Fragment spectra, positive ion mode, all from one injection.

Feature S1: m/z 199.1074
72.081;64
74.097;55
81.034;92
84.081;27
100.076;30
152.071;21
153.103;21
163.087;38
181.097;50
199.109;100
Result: Ion formula C9H15N2O3+; adduct and structure open. This scan alone may not settle the call. Confidence 0.97. It comes off at 27 s.
Annotated peaks: 72.081 C4H10N+; 74.097 C4H12N+; 81.034 C5H5O+; 84.081 C5H10N+; 100.076 C5H10NO+ (loss of C4H5NO2); 152.071 C8H10NO2+ (loss of CH5NO); 153.103 C8H13N2O+ (loss of CH2O2); 163.087 C9H11N2O+ (loss of 2 H2O); 181.097 C9H13N2O2+ (loss of H2O); 199.109 C9H15N2O3+ precursor

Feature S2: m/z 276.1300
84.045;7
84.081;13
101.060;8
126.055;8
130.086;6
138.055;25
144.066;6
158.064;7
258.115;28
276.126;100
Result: By mass alone: 144.066 C6H10NO3+, 84.081 C5H10N+. Possible markers: 84.081 (lysine or pipecolate immonium). No formula scored well. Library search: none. It comes off at 22 s.

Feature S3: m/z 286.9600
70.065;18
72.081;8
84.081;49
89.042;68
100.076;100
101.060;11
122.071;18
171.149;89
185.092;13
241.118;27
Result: By mass alone: 84.081 C5H10N+, 72.081 C4H10N+, 70.065 C4H8N+. Possible markers: 84.081 (lysine or pipecolate immonium), 70.065 (proline immonium). No formula scored well. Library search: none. It comes off at 15 s.

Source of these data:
Organism: Rattus norvegicus
MS platform: Q Exactive
Preparation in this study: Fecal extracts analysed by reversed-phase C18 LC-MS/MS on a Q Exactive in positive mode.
Treatment: prebiotic diet
Material: feces
Project: ONR Primary - Rat - fecal
